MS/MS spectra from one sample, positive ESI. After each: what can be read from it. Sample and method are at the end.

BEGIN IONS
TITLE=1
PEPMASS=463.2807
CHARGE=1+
463.281 100 precursor
355.223 17 C21H32NaO3+
356.227 2
131.046 1 C7H8NaO+
396.250 1
END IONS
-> C28H40NaO4+; most likely C28H40O4 as [M+Na]+. No structure assigned. RT = 8.5 min.
Structure candidates for C28H40O4 [M+Na]+, most likely first: Jiangxienone, CC(C)C(C)C=CC(C)C1CCC2C(=CC(=O)OC3(C)CCC=CC3=O)C(=O)CCC21C, p=0.48; other, p=0.52

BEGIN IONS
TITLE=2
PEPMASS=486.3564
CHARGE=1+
315.231 100 C21H31O2+
149.132 21 C11H17+
69.070 18 C5H9+
316.234 14
191.106 11 C12H15O2+
109.065 10 C7H9O+
83.085 8 C6H11+
333.242 7 C21H33O3+
125.132 7 C9H17+
219.210 6 C16H27+
446.302 6
245.153 6 C16H21O2+
95.085 5 C7H11+
57.070 4 C4H9+
163.148 4
107.085 4
93.070 3
135.117 3
81.070 3
121.101 3
147.117 3
127.075 3
231.138 2
227.142 2
199.148 2
145.101 2
173.096 2
109.101 2
123.117 2
150.136 1
71.085 1
119.085 1
97.101 1
131.085 1
486.354 1 precursor
185.132 1
END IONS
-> Ion formula probably C30H48NO4+. Another ion of the same compound would help confirm this. RT = 8.5 min

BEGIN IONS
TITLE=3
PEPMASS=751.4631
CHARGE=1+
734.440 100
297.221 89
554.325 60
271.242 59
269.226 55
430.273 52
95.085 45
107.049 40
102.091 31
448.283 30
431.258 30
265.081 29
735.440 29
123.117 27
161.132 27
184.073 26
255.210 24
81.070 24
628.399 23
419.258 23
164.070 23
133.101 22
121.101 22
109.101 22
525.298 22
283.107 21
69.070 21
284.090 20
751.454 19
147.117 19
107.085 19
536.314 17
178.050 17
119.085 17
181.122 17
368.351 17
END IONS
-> Ranked ion formulas (unconfirmed): C45H64N2NaO6+ (96% of fragment height). Small ions: 161.132 C12H17+, 147.117 C11H15+, 133.101 C10H13+, 123.117 C9H15+, 121.101 C9H13+, 119.085 C9H11+, 109.101 C8H13+, 107.085 C8H11+, 107.049 C7H7O+, 102.091 C5H12NO+, 95.085 C7H11+, 81.070 C6H9+, 69.070 C5H9+. RT = 8.5 min

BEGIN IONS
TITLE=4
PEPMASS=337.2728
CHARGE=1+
337.273 100 precursor
196.112 73
182.081 63
81.070 56 C6H9+
95.085 48 C7H11+
67.054 40 C5H7+
69.070 38 C5H9+
83.085 29 C6H11+
109.101 24 C8H13+
97.101 19 C7H13+
55.054 19 C4H7+
57.034 16 C3H5O+
93.070 15 C7H9+
107.085 12 C8H11+
121.101 11 C9H13+
123.117 11 C9H15+
57.070 10 C4H9+
197.115 9
79.054 9 C6H7+
133.101 9 C10H13+
135.116 8 C10H15+
119.085 7 C9H11+
97.065 7 C6H9O+
91.054 7 C7H7+
231.954 7
71.085 7 C5H11+
147.116 6 C11H15+
149.132 6 C11H17+
105.070 6 C8H9+
111.116 6 C8H15+
81.033 5 C5H5O+
98.060 5
137.132 5 C10H17+
161.132 5 C12H17+
293.172 4
111.080 4 C7H11O+
END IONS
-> The ion is C21H37O3+. RT = 8.5 min

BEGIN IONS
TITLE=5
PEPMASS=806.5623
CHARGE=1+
146.981 100 C2H5NaO4P+
86.096 45 C5H12N+
623.499 28
806.565 23 precursor
747.491 20 C41H73NaO8P+ (C3H9N lost)
81.070 11 C6H9+
95.085 10 C7H11+
624.503 8
601.518 8 C39H69O4+
67.054 8 C5H7+
184.073 8
69.070 6 C5H9+
188.008 5 C4H8NNaO4P+
748.494 5
109.101 5 C8H13+
83.085 5 C6H11+
71.073 4
121.101 4
135.117 3
97.101 3
93.070 3
123.117 3
107.085 2
602.521 2
79.054 2
467.252 2
465.237 2
149.132 2
87.100 1
111.117 1
57.070 1
164.992 1
147.985 1
265.252 1
91.054 1
133.101 1
END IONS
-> C44H82NNaO8P+; most likely C44H82NO8P as [M+Na]+. No structure assigned. Likely class: Glycerophospholipids. RT = 8.5 min

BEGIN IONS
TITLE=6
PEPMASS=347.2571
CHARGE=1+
315.231 100 C21H31O2+ (CH4O lost)
69.070 85 C5H9+
149.132 85 C11H17+
191.106 36 C12H15O2+
83.085 30 C6H11+
107.085 24 C8H11+
93.070 22 C7H9+
219.210 20 C16H27+
95.085 20 C7H11+
125.132 18 C9H17+
121.101 18 C9H13+
57.070 17 C4H9+
245.153 17 C16H21O2+
316.234 15
147.117 13 C11H15+
163.148 13 C12H19+
135.117 11 C10H15+
81.070 11 C6H9+
109.101 11 C8H13+
173.096 10 C12H13O+
145.101 9 C11H13+
347.258 9 precursor
199.148 8 C15H19+
231.137 8 C15H19O2+
123.116 7 C9H15+
227.143 7
97.101 7 C7H13+
67.054 7 C5H7+
71.085 6 C5H11+
119.085 6 C9H11+
150.135 6
185.132 6 C14H17+
131.085 6 C10H11+
133.101 5 C10H13+
105.070 5 C8H9+
55.054 4 C4H7+
END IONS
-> C22H35O3+; most likely C22H34O3 as [M+H]+. No structure assigned. RT = 8.5 min.
Structure candidates for C22H34O3 [M+H]+, most likely first: Volemolide, COC12CCC3(C)C(CCC3C(C)C=CC(C)C(C)C)C1=CC(=O)O2, p=0.43; COC(=O)C1=CC(=O)CCC2(C)C1CCC2C(C)C=CC(C)C(C)C, p=0.06; Demethylincisterol A5, CC(=CC(C)C1CCC2C3=CC(=O)OC3(O)CCC21C)C(C)C(C)C, p=0.04; other, p=0.47

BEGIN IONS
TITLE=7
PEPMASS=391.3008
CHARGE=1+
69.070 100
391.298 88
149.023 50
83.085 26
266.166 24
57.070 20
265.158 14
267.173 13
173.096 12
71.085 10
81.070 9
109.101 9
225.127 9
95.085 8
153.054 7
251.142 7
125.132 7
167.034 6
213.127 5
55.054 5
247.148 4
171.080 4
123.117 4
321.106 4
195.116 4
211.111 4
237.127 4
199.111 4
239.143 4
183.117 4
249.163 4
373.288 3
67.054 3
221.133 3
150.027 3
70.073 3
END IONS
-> Small ions: 153.054 C8H9O3+, 125.132 C9H17+, 109.101 C8H13+, 95.085 C7H11+, 83.085 C6H11+, 81.070 C6H9+, 71.085 C5H11+, 69.070 C5H9+, 57.070 C4H9+, 55.054 C4H7+. RT = 8.5 min

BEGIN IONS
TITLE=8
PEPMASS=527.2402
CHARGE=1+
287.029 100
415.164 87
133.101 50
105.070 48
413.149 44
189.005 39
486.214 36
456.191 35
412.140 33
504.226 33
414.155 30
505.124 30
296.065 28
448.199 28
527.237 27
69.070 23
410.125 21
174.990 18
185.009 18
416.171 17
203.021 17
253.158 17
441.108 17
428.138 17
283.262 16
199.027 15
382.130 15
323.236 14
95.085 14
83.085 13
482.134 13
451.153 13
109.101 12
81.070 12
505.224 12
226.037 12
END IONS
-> Small ions: 133.101 C10H13+, 109.101 C8H13+, 105.070 C8H9+, 95.085 C7H11+, 83.085 C6H11+, 81.070 C6H9+, 69.070 C5H9+. RT = 8.5 min

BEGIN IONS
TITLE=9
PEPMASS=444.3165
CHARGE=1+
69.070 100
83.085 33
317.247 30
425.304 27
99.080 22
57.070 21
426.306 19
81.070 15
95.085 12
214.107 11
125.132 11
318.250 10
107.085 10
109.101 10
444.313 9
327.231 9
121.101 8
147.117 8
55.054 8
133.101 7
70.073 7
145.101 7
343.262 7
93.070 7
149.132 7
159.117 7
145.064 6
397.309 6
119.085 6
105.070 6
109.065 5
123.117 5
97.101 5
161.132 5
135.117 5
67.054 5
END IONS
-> Ion formula probably C28H43O4+. What was isolated is the M+1 isotope of that ion. RT = 8.5 min

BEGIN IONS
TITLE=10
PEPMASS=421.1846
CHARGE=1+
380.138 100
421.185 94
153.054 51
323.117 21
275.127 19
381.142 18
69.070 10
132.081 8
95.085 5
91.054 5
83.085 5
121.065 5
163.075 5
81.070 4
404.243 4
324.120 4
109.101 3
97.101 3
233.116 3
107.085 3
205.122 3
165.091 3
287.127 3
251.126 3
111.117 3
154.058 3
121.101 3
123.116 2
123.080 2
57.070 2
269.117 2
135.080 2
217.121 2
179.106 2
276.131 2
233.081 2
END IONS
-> C22H29O8+; most likely C22H28O8 as [M+H]+. No structure assigned. RT = 8.5 min

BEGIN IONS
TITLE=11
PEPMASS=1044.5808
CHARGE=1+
135.080 100 C9H11O+
191.106 35 C12H15O2+
173.096 30 C12H13O+
325.179 20 C21H25O3+
107.049 11 C7H7O+
309.205 9 C18H29O4+
133.065 8 C9H9O+
457.236 6 C30H33O4+
147.080 4 C10H11O+
136.083 4
161.096 4
267.137 4
327.194 4
741.377 4
609.319 3
475.246 3
285.148 3
175.111 3
419.220 3
101.060 3
145.064 2
326.182 2
253.143 2
192.110 2
95.049 2
593.347 2
759.386 2
105.070 2
174.099 2
189.091 2
159.080 2
235.132 2
209.117 2
119.070 1
101.096 1
121.065 1
END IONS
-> C63H82NO12+; most likely C63H78O12 as [M+NH4]+. No structure assigned. RT = 8.6 min

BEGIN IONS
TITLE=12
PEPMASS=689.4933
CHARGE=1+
689.494 100 precursor
353.229 27 C18H34NaO5+
409.255 9 C21H38NaO6+
337.273 3 C21H37O3+
354.232 3
81.070 3 C6H9+
95.085 2 C7H11+
337.234 2 C18H34NaO4+
67.054 2 C5H7+
69.070 2 C5H9+
109.101 1 C8H13+
83.085 1 C6H11+
335.219 1 C18H32NaO4+
306.278 1
567.299 1
55.054 1
97.101 1
410.258 1
86.096 1
93.070 1
121.101 1
199.144 1
227.139 1
107.085 1
123.116 1
277.067 1
671.479 1
72.081 1
57.070 1
133.101 1
79.054 1
547.471 1
END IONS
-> Ion formula probably C39H70NaO8+. Another ion of the same compound would help confirm this. RT = 8.6 min

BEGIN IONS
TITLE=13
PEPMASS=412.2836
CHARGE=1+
214.107 100
182.117 73 C10H16NO2+
412.283 61 precursor
394.273 28 C26H36NO2+ (H2O lost)
170.117 18 C9H16NO2+
69.070 16 C5H9+
213.163 15 C16H21+
191.106 13 C12H15O2+
196.096 11 C10H14NO3+
225.163 11 C17H21+
231.174 10 C16H23O+
143.085 10 C11H11+
384.289 9 C25H38NO2+ (CO lost)
217.194 9 C16H25+
196.133 8 C11H18NO2+
173.096 8 C12H13O+
224.164 7 C13H22NO2+
215.110 7
109.101 6 C8H13+
95.085 5 C7H11+
393.314 5
119.085 5 C9H11+
395.276 5
83.085 5 C6H11+
201.163 5 C15H21+
97.065 5 C6H9O+
183.120 5
175.111 4 C12H15O+
243.174 4 C17H23O+
121.101 4
57.070 4
199.148 4
107.085 4
161.132 4
81.070 4
147.117 3
END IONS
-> The ion is C26H38NO3+. Likely class: Prenol lipids. RT = 8.6 min

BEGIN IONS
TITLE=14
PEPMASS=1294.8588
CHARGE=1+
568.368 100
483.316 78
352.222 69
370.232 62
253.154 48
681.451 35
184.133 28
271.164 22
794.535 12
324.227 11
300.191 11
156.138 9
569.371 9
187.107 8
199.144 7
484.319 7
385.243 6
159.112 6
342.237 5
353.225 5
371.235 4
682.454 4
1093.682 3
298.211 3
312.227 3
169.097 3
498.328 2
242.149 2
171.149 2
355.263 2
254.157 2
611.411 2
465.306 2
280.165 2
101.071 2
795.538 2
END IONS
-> Small ions: 159.112 C7H15N2O2+, 156.138 C9H18NO+. RT = 8.6 min

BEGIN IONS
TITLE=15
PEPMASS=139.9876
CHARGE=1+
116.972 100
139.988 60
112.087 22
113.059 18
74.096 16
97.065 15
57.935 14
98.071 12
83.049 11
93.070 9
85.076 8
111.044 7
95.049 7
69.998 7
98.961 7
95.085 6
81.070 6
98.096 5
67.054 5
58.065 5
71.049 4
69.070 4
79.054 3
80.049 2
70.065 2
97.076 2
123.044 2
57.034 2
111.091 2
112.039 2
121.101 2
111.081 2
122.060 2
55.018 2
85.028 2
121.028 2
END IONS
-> Unassigned. RT = 8.6 min

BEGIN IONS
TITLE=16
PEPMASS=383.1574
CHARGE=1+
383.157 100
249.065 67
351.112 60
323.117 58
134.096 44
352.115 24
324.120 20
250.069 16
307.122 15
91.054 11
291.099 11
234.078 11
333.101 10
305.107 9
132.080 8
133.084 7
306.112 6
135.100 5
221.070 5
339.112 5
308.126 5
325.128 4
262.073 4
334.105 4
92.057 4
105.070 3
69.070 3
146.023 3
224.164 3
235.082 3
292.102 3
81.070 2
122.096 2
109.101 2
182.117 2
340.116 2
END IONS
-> Small ions: 134.096 C9H12N+, 132.080 C9H10N+, 91.054 C7H7+. Often a marker: 91.054 (benzyl or tropylium); isomers are possible. RT = 8.6 min

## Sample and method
Species named by the depositors: Alternaria
MS platform: Q Exactive
Sample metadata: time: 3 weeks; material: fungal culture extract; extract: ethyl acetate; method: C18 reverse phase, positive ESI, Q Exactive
Title: Chemical and Genetic Fungal Diversity
